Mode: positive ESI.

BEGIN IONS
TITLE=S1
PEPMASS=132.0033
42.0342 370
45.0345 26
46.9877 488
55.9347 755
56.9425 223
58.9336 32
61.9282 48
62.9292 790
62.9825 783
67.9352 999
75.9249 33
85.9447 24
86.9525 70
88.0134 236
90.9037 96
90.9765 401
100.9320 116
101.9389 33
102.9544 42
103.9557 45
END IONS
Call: Likely inorganic or metal-containing ion. Confidence 0.80. Eluted at 78.9 min.

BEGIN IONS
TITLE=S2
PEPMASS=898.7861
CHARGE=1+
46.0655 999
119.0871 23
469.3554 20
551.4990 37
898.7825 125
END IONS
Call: Best ion formula, uncertain: C57H104NO6+. Confidence 0.68. Eluted at 77.4 min.

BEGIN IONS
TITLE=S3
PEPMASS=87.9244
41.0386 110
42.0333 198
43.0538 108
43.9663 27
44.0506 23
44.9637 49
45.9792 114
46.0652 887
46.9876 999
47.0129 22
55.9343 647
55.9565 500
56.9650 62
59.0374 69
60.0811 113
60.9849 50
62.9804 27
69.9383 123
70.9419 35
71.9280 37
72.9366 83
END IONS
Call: Unassigned. Eluted at 78.7 min.

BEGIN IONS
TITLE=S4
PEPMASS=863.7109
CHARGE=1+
57.0704 7 C4H9+
60.0813 10
82.0727 7
523.2219 5
563.5049 52 C36H67O4+
564.5060 170
565.5123 12
566.5148 22
575.5038 13 C37H67O4+
576.5035 23
577.0535 8
577.5158 43
578.5213 62
579.5170 9
583.4716 14 C38H63O4+
589.5157 36
590.2033 5
590.4233 8
590.5182 84
603.5416 23
604.5356 55
621.4753 6
623.5016 7
728.0230 6
863.7084 999 C54H96NaO6+ precursor
END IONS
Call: Best ion formula, uncertain: C54H96NaO6+. Eluted at 78.3 min.

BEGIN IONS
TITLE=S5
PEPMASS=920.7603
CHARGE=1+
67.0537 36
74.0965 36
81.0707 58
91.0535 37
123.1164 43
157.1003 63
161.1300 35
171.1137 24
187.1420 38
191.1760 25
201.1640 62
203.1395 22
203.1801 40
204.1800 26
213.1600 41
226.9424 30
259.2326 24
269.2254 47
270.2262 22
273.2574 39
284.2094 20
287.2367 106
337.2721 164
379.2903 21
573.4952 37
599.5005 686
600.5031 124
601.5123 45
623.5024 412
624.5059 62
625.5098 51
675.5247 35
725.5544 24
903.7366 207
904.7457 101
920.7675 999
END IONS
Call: By mass alone: 157.1003 C12H13+, 123.1164 C9H15+, 91.0535 C7H7+, 74.0965 C4H12N+, 67.0537 C5H7+. Eluted at 77.6 min.

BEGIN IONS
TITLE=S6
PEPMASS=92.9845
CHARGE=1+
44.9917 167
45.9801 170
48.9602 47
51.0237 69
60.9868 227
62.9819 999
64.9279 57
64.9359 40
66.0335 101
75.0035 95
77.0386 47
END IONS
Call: Likely inorganic or metal-containing ion. Confidence 0.80. Eluted at 78.9 min.

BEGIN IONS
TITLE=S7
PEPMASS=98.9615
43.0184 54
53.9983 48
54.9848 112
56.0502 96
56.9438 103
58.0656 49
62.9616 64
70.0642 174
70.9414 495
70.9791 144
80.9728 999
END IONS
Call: Likely inorganic or metal-containing ion. Confidence 0.80. Eluted at 78.5 min.

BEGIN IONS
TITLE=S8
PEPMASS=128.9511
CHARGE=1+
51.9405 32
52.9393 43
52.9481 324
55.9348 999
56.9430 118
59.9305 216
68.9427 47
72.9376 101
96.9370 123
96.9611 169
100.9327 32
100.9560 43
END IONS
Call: Likely inorganic or metal-containing ion. Confidence 0.80. Eluted at 78.6 min.

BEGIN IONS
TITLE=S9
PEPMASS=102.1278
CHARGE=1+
41.0396 79
44.0500 190 C2H6N+
46.0655 581 C2H8N+
56.0503 20
57.0694 83 C4H9+
58.0655 999 C3H8N+
69.9436 25
72.0433 45
72.0816 92 C4H10N+
72.9365 22
73.0883 22
73.9370 29
74.0966 735 C4H12N+
87.0676 21
102.1274 745 C6H16N+ precursor
END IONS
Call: Tentatively Triethylamine, CCN(CC)CC or a related isomer (C6H15N, [M+H]+). Likely class: Organonitrogen compounds. Confidence 0.50. Eluted at 78.1 min.
Structure candidates for C6H15N [M+H]+, most likely first: Triethylamine, CCN(CC)CC, p=0.48; not listed, p=0.52

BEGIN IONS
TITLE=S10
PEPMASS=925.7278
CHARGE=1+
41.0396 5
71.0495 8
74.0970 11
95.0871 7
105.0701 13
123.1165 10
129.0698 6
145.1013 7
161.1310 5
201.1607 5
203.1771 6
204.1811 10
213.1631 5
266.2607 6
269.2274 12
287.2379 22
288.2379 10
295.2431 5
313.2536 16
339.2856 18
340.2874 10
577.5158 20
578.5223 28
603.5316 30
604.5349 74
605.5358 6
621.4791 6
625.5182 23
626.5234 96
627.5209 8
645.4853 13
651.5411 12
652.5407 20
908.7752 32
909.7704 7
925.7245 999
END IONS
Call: By mass alone: 145.1013 C11H13+, 129.0698 C10H9+, 123.1165 C9H15+, 105.0701 C8H9+, 74.0970 C4H12N+, 71.0495 C4H7O+. Eluted at 77.5 min.

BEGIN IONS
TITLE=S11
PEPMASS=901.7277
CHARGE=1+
46.0651 13
95.0836 8
97.0996 6
100.1114 21
263.2330 13 C16H32NaO+
339.2859 6
601.5181 118
602.5206 198
603.5310 55
604.5361 99
605.5374 5
621.4786 12
884.7750 39
901.7240 999 C57H98NaO6+ precursor
END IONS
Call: Best ion formula, uncertain: C57H98NaO6+. Eluted at 78.4 min.

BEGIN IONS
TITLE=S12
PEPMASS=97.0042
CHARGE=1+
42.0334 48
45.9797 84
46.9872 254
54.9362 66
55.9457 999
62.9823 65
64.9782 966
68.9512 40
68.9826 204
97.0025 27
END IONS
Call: Likely inorganic or metal-containing ion. Confidence 0.80. Eluted at 78.7 min.

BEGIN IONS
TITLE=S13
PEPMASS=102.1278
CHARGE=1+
41.0386 37
44.0499 173 C2H6N+
46.0289 22
46.0652 342 C2H8N+
57.9345 30
57.9433 37
58.0653 999 C3H8N+
72.0808 254 C4H10N+
73.9320 22
74.0965 311 C4H12N+
102.1274 745 C6H16N+ precursor
END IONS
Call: Tentatively Triethylamine, CCN(CC)CC or a related isomer (C6H15N, [M+H]+). Confidence 0.50. Eluted at 77.5 min.
Structure candidates for C6H15N [M+H]+, most likely first: Triethylamine, CCN(CC)CC, p=0.48; not listed, p=0.52

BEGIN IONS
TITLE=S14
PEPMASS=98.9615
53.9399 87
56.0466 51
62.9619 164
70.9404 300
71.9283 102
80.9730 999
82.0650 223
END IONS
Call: Likely inorganic or metal-containing ion. Confidence 0.80. Eluted at 78.0 min.

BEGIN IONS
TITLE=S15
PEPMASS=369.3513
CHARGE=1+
57.0694 130 C4H9+
69.0700 184 C5H9+
71.0863 200 C5H11+
81.0698 280 C6H9+
83.0861 148 C6H11+
93.0701 81 C7H9+
95.0849 449 C7H11+
97.1004 77 C7H13+
107.0847 141 C8H11+
109.1014 375 C8H13+
111.1169 189 C8H15+
119.0836 86
121.1013 195 C9H13+
123.1161 117 C9H15+
133.1012 197 C10H13+
135.1154 585
137.1304 127
147.1160 607 C11H15+
149.1307 133
151.1470 117 C11H19+
161.1314 629 C12H17+
163.1463 94
175.1467 277
176.1504 79
189.1641 227 C14H21+
201.1636 117 C15H21+
205.1933 88
219.2097 61 C16H27+
221.2280 56
229.1919 70
233.2254 158 C17H29+
243.2100 106 C18H27+
257.2263 115 C19H29+
259.2397 102
287.2711 72
369.3503 999 C27H45+ precursor
END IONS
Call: Tentatively 5-beta-cholestan-3-beta,6-beta-diol, CC(C)CCCC(C)C1CCC2C3CC(O)C4CC(O)CCC4(C)C3CCC12C or a related isomer (C27H48O2, [M+H-2H2O]+). Likely class: Steroids and steroid derivatives. Confidence 0.67. Eluted at 77.4 min.
Structure candidates, most likely first: Cholesterol, CC(C)CCCC(C)C1CCC2C3CC=C4CC(O)CCC4(C)C3CCC12C as [M+H-H2O]+, p=0.30; 5-beta-cholestan-3-beta,6-beta-diol, CC(C)CCCC(C)C1CCC2C3CC(O)C4CC(O)CCC4(C)C3CCC12C as [M+H-2H2O]+, p=0.05; not listed, p=0.65

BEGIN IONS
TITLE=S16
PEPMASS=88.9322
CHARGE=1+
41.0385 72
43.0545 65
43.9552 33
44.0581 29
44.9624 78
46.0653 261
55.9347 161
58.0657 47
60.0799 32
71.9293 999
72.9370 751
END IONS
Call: Likely inorganic or metal-containing ion. Confidence 0.80. Eluted at 78.5 min.

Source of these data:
Sample origin: Homo sapiens
Instrument: 6545 Q-TOF LC/MS
Dataset: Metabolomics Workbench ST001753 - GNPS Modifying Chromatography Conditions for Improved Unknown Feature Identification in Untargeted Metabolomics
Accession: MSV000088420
